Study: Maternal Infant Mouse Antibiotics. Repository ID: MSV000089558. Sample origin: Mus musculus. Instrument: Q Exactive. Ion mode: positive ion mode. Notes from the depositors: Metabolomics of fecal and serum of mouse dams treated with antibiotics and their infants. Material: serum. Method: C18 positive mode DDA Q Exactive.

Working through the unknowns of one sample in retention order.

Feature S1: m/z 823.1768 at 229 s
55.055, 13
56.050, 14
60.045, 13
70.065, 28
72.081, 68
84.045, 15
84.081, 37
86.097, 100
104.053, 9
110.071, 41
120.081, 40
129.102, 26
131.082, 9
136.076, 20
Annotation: By mass alone: 136.076 C8H10NO+, 131.082 C5H11N2O2+, 129.102 C6H13N2O+, 120.081 C8H10N+, 110.071 C5H8N3+, 86.097 C5H12N+, 84.081 C5H10N+, 84.045 C4H6NO+, 72.081 C4H10N+, 70.065 C4H8N+, 60.045 C2H6NO+, 56.050 C3H6N+, 55.055 C4H7+. No confident formula. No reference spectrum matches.

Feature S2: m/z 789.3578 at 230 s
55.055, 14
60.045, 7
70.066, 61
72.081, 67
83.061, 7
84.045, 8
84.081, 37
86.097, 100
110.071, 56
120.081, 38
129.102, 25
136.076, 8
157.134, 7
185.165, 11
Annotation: By mass alone: 157.134 C8H17N2O+, 136.076 C8H10NO+, 129.102 C6H13N2O+, 120.081 C8H10N+, 110.071 C5H8N3+, 86.097 C5H12N+, 84.081 C5H10N+, 84.045 C4H6NO+, 83.061 C4H7N2+, 72.081 C4H10N+, 70.066 C4H8N+, 60.045 C2H6NO+. No confident formula. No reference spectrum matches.

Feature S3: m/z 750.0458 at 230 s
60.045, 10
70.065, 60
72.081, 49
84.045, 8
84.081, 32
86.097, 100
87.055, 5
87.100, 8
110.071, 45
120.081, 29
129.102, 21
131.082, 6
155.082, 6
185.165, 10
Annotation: By mass alone: 155.082 C7H11N2O2+, 131.082 C5H11N2O2+, 129.102 C6H13N2O+, 120.081 C8H10N+, 110.071 C5H8N3+, 87.055 C3H7N2O+, 86.097 C5H12N+, 84.081 C5H10N+, 84.045 C4H6NO+, 72.081 C4H10N+, 70.065 C4H8N+, 60.045 C2H6NO+. No confident formula. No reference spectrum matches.

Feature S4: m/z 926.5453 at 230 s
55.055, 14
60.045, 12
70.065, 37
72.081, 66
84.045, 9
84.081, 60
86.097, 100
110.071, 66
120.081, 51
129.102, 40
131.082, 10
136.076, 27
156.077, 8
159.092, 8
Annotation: By mass alone: 159.092 C10H11N2+, 156.077 C6H10N3O2+, 136.076 C8H10NO+, 131.082 C5H11N2O2+, 129.102 C6H13N2O+, 120.081 C8H10N+, 110.071 C5H8N3+, 86.097 C5H12N+, 84.081 C5H10N+, 84.045 C4H6NO+, 72.081 C4H10N+, 70.065 C4H8N+, 60.045 C2H6NO+, 55.055 C4H7+. No confident formula. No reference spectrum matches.

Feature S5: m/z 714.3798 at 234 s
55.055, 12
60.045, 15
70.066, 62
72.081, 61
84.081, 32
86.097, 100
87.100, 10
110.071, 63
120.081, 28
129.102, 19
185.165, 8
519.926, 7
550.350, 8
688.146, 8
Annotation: By mass alone: 129.102 C6H13N2O+, 120.081 C8H10N+, 110.071 C5H8N3+, 86.097 C5H12N+, 84.081 C5H10N+, 72.081 C4H10N+, 70.066 C4H8N+, 60.045 C2H6NO+, 55.055 C4H7+. No confident formula. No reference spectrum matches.

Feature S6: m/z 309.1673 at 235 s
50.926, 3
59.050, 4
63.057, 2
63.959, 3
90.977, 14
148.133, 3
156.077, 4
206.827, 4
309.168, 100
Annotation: Composition C15H26NaO5+; not identified further. This ion alone may not settle the call.

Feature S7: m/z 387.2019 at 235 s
69.070, 6 <C5H9+>
81.070, 9 <C6H9+>
89.060, 3
90.977, 9
95.086, 8 <C7H11+>
115.039, 6 <C5H7O3+>
123.081, 33 <C8H11O+>
141.091, 9 <C8H13O2+>
151.075, 7 <C9H11O2+>
169.086, 9 <C9H13O3+>
187.097, 23 <C9H15O4+>
201.113, 9 <C10H17O4+ (C9H14O4 lost)>
255.159, 100 <C14H23O4+ (C5H8O4 lost)>
256.163, 13
Annotation: C19H31O8+; most likely C19H30O8 as [M+H]+. No structure assigned.

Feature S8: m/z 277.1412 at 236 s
69.070, 19 <C5H9+>
80.948, 17
81.070, 17 <C6H9+ (C8H13NaO4 lost)>
83.086, 17 <C6H11+ (C8H11NaO4 lost)>
90.977, 14
109.101, 67 <C8H13+ (C6H9NaO4 lost)>
121.101, 16 <C9H13+ (C5H9NaO4 lost)>
149.024, 19
157.050, 19 <C7H9O4+ (C7H13Na lost)>
163.148, 36 <C12H19+ (C2H3NaO4 lost)>
171.138, 25 <C10H19O2+ (C4H3NaO2 lost)>
181.159, 34 <C12H21O+ (C2HNaO3 lost)>
259.173, 42
277.141, 100 <precursor>
Annotation: C14H22NaO4+; most likely C14H22O4 as [M+Na]+. No structure assigned. This ion alone may not settle the call.

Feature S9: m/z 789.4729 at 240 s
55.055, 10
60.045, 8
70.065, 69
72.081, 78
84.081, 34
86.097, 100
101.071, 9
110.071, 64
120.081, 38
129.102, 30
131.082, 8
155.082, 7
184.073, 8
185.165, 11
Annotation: By mass alone: 155.082 C7H11N2O2+, 129.102 C6H13N2O+, 120.081 C8H10N+, 110.071 C5H8N3+, 101.071 C4H9N2O+, 86.097 C5H12N+, 84.081 C5H10N+, 72.081 C4H10N+, 70.065 C4H8N+, 60.045 C2H6NO+, 55.055 C4H7+. No confident formula. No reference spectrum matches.

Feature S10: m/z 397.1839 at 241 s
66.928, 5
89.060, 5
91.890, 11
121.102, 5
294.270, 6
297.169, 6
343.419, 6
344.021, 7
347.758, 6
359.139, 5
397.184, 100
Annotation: Ion formula probably C18H30NaO8+. A better scan would help confirm this.

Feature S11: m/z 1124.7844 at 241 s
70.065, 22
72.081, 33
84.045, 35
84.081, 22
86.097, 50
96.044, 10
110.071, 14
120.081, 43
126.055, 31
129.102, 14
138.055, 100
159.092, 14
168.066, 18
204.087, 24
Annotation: By mass alone: 168.066 C8H10NO3+, 159.092 C10H11N2+, 138.055 C7H8NO2+, 129.102 C6H13N2O+, 126.055 C6H8NO2+, 120.081 C8H10N+, 110.071 C5H8N3+, 96.044 C5H6NO+, 86.097 C5H12N+, 84.081 C5H10N+, 84.045 C4H6NO+, 72.081 C4H10N+, 70.065 C4H8N+. No confident formula. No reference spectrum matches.

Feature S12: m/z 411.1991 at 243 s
79.055, 1 <C6H7+>
85.029, 1 <C4H5O2+>
90.977, 1
157.123, 2 <C9H17O2+>
183.063, 5 <C7H12NaO4+>
189.113, 1 <C9H17O4+>
201.112, 1 <C10H17O4+>
211.094, 2 <C9H16NaO4+>
229.144, 2 <C12H21O4+ (C7H11NaO4 lost)>
251.125, 1 <C12H20NaO4+ (C7H12O4 lost)>
265.142, 1 <C13H22NaO4+ (C6H10O4 lost)>
283.152, 1 <C13H24NaO5+ (C6H8O3 lost)>
349.313, 1
411.199, 100 <precursor>
Annotation: C19H32NaO8+; most likely C19H32O8 as [M+Na]+. No structure assigned. A better scan would help confirm this.

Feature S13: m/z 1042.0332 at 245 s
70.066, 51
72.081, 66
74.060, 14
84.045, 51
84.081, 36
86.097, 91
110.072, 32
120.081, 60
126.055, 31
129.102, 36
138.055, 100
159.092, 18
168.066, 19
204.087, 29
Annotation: By mass alone: 168.066 C8H10NO3+, 159.092 C10H11N2+, 138.055 C7H8NO2+, 129.102 C6H13N2O+, 126.055 C6H8NO2+, 120.081 C8H10N+, 110.072 C5H8N3+, 86.097 C5H12N+, 84.081 C5H10N+, 84.045 C4H6NO+, 74.060 C3H8NO+, 72.081 C4H10N+, 70.066 C4H8N+. No confident formula. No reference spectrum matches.

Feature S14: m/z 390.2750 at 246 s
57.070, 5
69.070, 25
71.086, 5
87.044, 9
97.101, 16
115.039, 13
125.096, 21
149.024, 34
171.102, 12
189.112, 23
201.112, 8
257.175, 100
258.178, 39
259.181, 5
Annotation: Ion formula probably C22H36N3O3+. This ion alone may not settle the call.

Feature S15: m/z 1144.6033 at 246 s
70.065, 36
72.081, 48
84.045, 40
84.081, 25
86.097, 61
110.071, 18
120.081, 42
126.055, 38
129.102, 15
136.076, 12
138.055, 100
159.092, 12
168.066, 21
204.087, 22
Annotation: By mass alone: 168.066 C8H10NO3+, 159.092 C10H11N2+, 138.055 C7H8NO2+, 136.076 C8H10NO+, 129.102 C6H13N2O+, 126.055 C6H8NO2+, 120.081 C8H10N+, 110.071 C5H8N3+, 86.097 C5H12N+, 84.081 C5H10N+, 84.045 C4H6NO+, 72.081 C4H10N+, 70.065 C4H8N+. No confident formula. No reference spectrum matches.
